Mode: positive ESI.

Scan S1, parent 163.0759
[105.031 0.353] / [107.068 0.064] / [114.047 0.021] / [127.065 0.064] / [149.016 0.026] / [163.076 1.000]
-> Ion formula probably C10H11O2+. Observed at 52 s.

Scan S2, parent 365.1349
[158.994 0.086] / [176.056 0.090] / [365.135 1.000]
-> Ion formula probably C20H22NaO5+. A better scan would help confirm this. Observed at 82 s.

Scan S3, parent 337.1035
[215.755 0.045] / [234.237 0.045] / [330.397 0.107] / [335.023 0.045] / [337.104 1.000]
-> Ion formula probably C20H17O5+. A better scan would help confirm this. Observed at 107 s.

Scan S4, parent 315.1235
[105.028 0.149] / [149.015 0.115] / [149.059 0.825] = C9H9O2+ / [166.818 0.052] / [167.069 0.143] = C9H11O3+ / [178.058 0.080] / [179.030 0.100] / [194.020 0.132] / [194.058 0.103] / [197.074 0.169] / [204.071 0.112] / [209.030 0.126] / [209.083 1.000] = C11H13O4+ / [219.040 0.115] / [227.011 0.143] / [227.098 0.092] / [251.090 0.117] = C13H15O5+ (loss of C5H4) / [300.151 0.089]
-> Tentatively Diethylene glycol dibenzoate, O=C(OCCOCCOC(=O)c1ccccc1)c1ccccc1 or a related isomer (C18H18O5, [M+H]+). A better scan would help confirm this. Confidence 0.55. Observed at 135 s.
Ranked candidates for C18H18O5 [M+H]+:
- Diethylene glycol dibenzoate, O=C(OCCOCCOC(=O)c1ccccc1)c1ccccc1 0.31
- other 0.69

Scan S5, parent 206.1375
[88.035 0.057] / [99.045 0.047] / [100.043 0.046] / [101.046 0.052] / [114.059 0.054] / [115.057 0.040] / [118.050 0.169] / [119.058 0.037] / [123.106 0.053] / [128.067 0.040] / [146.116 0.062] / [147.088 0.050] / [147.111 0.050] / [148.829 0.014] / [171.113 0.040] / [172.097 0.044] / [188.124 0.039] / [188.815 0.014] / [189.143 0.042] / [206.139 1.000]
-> Composition C9H20NO4+; not identified further. A better scan would help confirm this. Observed at 139 s.

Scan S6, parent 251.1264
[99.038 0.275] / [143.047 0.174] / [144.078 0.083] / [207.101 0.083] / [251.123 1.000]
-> Ion formula probably C12H20NaO4+. Another ion of the same compound would help confirm this. Observed at 141 s.

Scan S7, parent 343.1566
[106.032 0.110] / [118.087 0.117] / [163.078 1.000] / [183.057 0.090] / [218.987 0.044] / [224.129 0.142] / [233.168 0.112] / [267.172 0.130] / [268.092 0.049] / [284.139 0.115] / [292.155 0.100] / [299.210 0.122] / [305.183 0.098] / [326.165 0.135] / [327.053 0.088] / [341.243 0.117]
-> Composition C20H23O5+; not identified further. A better scan would help confirm this. Much of the strong signal is not assigned to this ion. Observed at 155 s.

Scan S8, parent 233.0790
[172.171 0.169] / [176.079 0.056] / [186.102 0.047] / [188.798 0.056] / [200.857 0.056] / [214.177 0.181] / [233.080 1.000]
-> Ion formula probably C11H14NaO4+. A better scan would help confirm this. Observed at 158 s.

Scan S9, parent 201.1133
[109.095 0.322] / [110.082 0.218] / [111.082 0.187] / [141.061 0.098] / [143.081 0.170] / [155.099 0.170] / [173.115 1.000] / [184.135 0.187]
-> Composition C10H17O4+; not identified further. A better scan would help confirm this. Observed at 170 s.

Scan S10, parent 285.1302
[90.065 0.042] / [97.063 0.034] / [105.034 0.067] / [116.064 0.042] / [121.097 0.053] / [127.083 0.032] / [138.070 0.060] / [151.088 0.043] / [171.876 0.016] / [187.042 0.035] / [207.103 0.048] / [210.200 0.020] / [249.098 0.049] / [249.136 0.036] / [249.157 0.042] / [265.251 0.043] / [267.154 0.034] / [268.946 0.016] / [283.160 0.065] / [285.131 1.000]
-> Ion formula probably C12H22NaO6+. Another ion of the same compound would help confirm this. Observed at 179 s.

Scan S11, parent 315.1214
[105.021 0.109] / [105.037 0.192] / [106.085 0.065] / [130.124 0.065] / [149.010 0.090] / [149.059 1.000] = C9H9O2+ / [150.064 0.154] / [167.138 0.060] / [171.111 0.151] / [191.056 0.080] / [193.037 0.065] / [217.109 0.065] / [219.173 0.082] / [228.074 0.067] / [235.088 0.061] / [250.156 0.095] / [251.204 0.057] / [261.188 0.052] / [262.141 0.068] / [263.127 0.056] / [267.135 0.057] / [268.193 0.064] / [270.160 0.097] / [270.198 0.082] / [295.206 0.057] / [310.284 0.052] / [313.162 0.057] / [313.199 0.067]
-> Tentatively Diethylene glycol dibenzoate, O=C(OCCOCCOC(=O)c1ccccc1)c1ccccc1 (C18H18O5, [M+H]+). Confidence 0.52. Observed at 181 s.
Ranked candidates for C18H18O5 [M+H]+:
- Diethylene glycol dibenzoate, O=C(OCCOCCOC(=O)c1ccccc1)c1ccccc1 0.52
- other 0.48

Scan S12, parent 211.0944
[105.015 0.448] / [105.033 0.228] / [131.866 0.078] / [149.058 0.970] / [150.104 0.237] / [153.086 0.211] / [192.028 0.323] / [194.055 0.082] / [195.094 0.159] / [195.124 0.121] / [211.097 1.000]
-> Composition C11H15O4+; not identified further. A better scan would help confirm this. Observed at 182 s.

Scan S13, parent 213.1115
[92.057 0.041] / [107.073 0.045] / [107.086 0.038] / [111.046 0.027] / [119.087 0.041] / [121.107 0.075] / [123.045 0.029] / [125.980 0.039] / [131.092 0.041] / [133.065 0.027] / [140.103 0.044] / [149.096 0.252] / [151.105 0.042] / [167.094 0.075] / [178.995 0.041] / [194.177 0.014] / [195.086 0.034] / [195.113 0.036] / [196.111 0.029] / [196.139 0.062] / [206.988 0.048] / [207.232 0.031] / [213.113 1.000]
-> Composition C11H17O4+; not identified further. A better scan would help confirm this. Observed at 194 s.

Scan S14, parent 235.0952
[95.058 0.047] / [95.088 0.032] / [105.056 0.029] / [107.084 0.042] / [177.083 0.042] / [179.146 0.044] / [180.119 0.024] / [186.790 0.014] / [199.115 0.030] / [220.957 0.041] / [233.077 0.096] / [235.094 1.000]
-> Ion formula probably C11H16NaO4+. A better scan would help confirm this. Observed at 195 s.

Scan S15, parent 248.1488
[76.076 0.096] = C3H10NO+ / [93.075 0.078] / [97.096 0.066] / [98.108 0.077] / [108.083 0.060] / [122.957 0.041] / [125.098 0.150] = C8H13O+ / [131.077 0.056] / [143.103 0.068] / [147.035 0.105] / [149.045 0.069] = C5H9O5+ (loss of C6H13N) / [149.067 0.062] / [160.986 0.074] / [163.021 0.101] / [167.105 0.156] = C10H15O2+ (loss of CH7NO3) / [172.100 0.120] / [185.099 0.105] / [185.124 0.075] / [189.073 0.221] / [189.112 1.000] = C9H17O4+ (loss of C2H5NO) / [190.112 0.048] / [193.110 0.059] / [203.134 0.096] / [211.118 0.051] / [213.086 0.084] / [229.112 0.213] / [229.157 0.065] / [231.128 0.101]
-> Ion formula probably C11H22NO5+. A better scan would help confirm this. Confidence 0.80. Observed at 202 s.

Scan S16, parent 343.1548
[95.091 0.052] / [99.073 0.074] / [105.000 0.051] / [105.034 0.117] = C7H5O+ / [128.078 0.053] / [137.106 0.065] / [139.077 0.071] = C8H11O2+ / [143.109 0.061] / [154.085 0.047] / [156.065 0.048] / [163.049 0.091] / [163.077 1.000] = C10H11O2+ / [164.081 0.118] / [165.090 0.073] = C10H13O2+ / [167.087 0.053] = C13H11+ / [197.116 0.093] = C11H17O3+ / [206.132 0.047] / [215.156 0.047] / [232.160 0.056] / [264.083 0.053] / [272.147 0.051] / [291.191 0.057] / [308.179 0.053] / [309.218 0.047] / [310.193 0.053] / [325.173 0.068] / [326.230 0.068] / [341.240 0.058]
-> [M+H]+ of C20H22O5; probably Di(propylene glycol) dibenzoate, CC(COCC(C)OC(=O)c1ccccc1)OC(=O)c1ccccc1 or a near isomer. Confidence 0.75. Observed at 206 s.
Ranked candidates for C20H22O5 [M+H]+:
- Di(propylene glycol) dibenzoate, CC(COCC(C)OC(=O)c1ccccc1)OC(=O)c1ccccc1 0.43
- other 0.57

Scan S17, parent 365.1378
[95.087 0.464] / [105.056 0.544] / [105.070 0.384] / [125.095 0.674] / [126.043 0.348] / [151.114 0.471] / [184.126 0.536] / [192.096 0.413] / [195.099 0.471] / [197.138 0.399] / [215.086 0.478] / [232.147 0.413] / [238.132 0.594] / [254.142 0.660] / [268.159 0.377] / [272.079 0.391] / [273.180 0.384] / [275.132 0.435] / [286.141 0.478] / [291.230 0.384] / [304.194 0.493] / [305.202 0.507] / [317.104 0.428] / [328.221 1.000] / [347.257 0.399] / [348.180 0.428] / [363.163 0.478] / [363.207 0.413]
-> Ion formula probably C20H22NaO5+. Another ion of the same compound would help confirm this. Observed at 207 s.

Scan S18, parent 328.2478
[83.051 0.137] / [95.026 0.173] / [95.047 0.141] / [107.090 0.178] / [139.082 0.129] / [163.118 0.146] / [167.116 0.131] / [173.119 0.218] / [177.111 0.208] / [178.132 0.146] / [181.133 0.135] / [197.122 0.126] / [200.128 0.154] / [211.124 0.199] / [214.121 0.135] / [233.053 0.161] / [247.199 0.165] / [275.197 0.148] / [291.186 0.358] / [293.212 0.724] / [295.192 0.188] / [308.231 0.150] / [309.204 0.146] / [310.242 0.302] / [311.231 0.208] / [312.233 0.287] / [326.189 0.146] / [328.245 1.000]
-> Ion formula probably C18H34NO4+. Much of the strong signal is not assigned to this ion. Observed at 216 s.

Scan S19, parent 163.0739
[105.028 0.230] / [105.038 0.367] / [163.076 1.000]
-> Composition C10H11O2+; not identified further. A better scan would help confirm this. Observed at 217 s.

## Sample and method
Source: Homo sapiens
Acquired on: maXis
Preparation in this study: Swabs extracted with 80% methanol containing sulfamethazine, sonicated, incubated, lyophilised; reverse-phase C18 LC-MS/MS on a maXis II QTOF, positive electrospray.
Material: skin swab
Method: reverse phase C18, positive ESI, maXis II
Treatment: decomposition of donor body outdoors
Extract: 80% methanol
Clinical group: deceased
Title: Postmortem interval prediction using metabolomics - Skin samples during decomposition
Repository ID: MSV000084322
